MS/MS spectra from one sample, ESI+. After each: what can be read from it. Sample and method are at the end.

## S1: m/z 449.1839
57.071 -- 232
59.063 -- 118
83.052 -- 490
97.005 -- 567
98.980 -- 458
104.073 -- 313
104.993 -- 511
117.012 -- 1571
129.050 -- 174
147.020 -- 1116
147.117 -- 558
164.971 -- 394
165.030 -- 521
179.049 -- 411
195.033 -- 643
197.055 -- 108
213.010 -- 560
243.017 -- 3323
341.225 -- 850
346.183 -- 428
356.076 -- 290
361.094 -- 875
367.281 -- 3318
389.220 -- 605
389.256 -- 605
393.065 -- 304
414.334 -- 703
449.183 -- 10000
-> Low-mass fragments fit 147.117 C11H15+, 57.071 C4H9+. RT 3.3 min.

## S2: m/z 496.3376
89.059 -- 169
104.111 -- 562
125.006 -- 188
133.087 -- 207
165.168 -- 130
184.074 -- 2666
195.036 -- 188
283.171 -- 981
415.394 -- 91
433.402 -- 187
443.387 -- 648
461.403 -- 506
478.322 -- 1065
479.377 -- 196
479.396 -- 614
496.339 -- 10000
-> Composition C24H51NO7P+; not identified further. A better scan would help confirm this. RT 3.3 min.

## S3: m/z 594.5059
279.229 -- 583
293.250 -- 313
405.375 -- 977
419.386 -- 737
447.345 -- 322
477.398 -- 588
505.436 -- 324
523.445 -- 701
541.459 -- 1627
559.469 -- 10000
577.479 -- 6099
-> Mass differences fit NH3 to 577.479, H2O + NH3 to 559.469. RT 3.3 min.

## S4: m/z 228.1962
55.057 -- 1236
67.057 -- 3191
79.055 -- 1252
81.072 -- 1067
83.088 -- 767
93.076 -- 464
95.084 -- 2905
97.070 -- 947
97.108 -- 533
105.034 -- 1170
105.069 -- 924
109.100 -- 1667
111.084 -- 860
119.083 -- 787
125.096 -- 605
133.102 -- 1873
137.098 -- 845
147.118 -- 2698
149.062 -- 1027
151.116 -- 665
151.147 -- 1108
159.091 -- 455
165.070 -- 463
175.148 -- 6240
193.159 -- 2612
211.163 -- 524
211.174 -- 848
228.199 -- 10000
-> Mass differences fit H2O + NH3 to 193.159. RT 3.4 min.

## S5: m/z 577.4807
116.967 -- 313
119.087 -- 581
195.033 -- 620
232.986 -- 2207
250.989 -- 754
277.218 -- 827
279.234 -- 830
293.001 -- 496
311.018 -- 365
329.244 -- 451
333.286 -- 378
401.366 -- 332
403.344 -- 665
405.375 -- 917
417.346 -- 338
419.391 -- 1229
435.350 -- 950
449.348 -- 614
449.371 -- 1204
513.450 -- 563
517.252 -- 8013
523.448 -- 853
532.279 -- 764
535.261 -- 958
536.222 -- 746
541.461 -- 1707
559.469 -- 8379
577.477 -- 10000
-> Mass differences fit H2O to 559.469, 2 H2O to 541.461. Low-mass fragments fit 119.087 C9H11+. RT 3.3 min.

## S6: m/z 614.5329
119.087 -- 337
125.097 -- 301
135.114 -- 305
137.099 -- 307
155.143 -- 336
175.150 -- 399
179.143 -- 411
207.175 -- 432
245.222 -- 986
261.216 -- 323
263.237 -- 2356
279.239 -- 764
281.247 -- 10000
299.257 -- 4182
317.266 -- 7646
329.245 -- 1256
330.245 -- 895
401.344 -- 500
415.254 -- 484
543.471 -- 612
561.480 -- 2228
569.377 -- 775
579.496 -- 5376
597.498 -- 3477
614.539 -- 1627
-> Ion C36H72NO6+, likely [M+NH4]+ of C36H68O6; structure open. RT 3.3 min.
Peak formulas, by exact mass: 179.143: C12H19O+; 207.175: C14H23O+; 263.237: C18H31O+; 281.247: C18H33O2+; 299.257: C18H35O3+; 330.245: C21H32NO2+; 579.496: C36H67O5+ (loss of H2O + NH3); 614.539: C36H72NO6+ (precursor)

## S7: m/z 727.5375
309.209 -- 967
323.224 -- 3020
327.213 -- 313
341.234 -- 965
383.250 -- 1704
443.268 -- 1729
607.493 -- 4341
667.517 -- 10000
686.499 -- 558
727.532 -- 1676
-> Mass differences fit C2H4O2 to 667.517. Ranked ion formulas (unconfirmed): C40H76N2O7P+, score 0.21. RT 3.3 min.

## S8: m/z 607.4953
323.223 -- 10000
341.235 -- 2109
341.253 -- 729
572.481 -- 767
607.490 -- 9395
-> Best ion formula, uncertain: C37H67O6+. A better scan would help confirm this. RT 3.3 min.
Peak formulas, by exact mass: 323.223: C19H31O4+; 341.235: C19H33O5+; 607.490: C37H67O6+ (precursor)

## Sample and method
Method: positive mode
Run type: pooled QC
Dataset: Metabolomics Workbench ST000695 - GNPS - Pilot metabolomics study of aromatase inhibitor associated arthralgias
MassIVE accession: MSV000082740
